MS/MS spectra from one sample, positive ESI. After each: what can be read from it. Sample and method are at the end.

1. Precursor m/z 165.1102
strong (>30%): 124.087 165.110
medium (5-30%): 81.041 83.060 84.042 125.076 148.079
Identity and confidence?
Ion formula probably C6H14N4Na+. This spectrum alone may not be enough to confirm it. Confidence 0.73. RT = 10.1 min

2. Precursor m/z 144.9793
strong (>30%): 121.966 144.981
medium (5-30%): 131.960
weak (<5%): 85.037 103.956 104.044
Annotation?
Reads as inorganic or metal-containing ion. Confidence 0.80. RT = 10.1 min

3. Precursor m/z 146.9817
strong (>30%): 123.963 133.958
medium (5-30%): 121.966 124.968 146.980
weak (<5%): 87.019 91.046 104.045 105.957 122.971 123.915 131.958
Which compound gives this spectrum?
Reads as inorganic or metal-containing ion. Confidence 0.80. RT = 10.2 min

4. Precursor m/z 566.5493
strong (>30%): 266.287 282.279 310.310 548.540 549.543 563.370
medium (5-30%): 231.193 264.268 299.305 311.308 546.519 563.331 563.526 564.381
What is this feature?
Tentative formulas, best first: C36H72NO3+ (score 0.92, explains 43%). If right, neutral C36H71NO3, [M+H]+. RT = 10.3 min

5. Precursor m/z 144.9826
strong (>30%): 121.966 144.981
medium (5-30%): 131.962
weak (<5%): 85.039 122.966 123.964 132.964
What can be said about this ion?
Reads as inorganic or metal-containing ion. Confidence 0.80. RT = 10.4 min

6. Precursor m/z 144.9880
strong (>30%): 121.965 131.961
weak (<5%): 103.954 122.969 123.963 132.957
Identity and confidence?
Reads as inorganic or metal-containing ion. Confidence 0.80. RT = 10.4 min

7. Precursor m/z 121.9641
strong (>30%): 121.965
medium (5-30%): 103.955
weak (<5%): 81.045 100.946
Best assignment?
Reads as inorganic or metal-containing ion. A better scan would help confirm this. Confidence 0.70. RT = 10.4 min

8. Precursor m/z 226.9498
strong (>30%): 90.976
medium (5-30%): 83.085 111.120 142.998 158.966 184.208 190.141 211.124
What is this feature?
Reads as salt cluster ion (C3H3O6Na4+). A better scan would help confirm this. Confidence 0.91. RT = 10.4 min

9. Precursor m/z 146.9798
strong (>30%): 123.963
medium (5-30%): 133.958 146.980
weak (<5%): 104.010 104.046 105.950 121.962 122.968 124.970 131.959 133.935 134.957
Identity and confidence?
Reads as inorganic or metal-containing ion. Confidence 0.80. RT = 10.5 min

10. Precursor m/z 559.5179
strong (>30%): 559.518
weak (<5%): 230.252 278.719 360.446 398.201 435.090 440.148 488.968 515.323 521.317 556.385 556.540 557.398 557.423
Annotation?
Ion formula probably C34H68N2NaO2+. This ion alone may not settle the call. RT = 10.5 min

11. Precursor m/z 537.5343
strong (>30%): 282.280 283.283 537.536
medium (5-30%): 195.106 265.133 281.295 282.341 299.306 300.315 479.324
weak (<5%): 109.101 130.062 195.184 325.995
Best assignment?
Ion formula probably C34H69N2O2+. RT = 10.5 min

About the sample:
Organism: Homo sapiens
MS platform: maXis
Study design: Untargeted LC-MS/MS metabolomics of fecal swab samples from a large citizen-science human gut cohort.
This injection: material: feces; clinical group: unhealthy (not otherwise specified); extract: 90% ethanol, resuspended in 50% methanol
Title: AmericanGut3K dataset
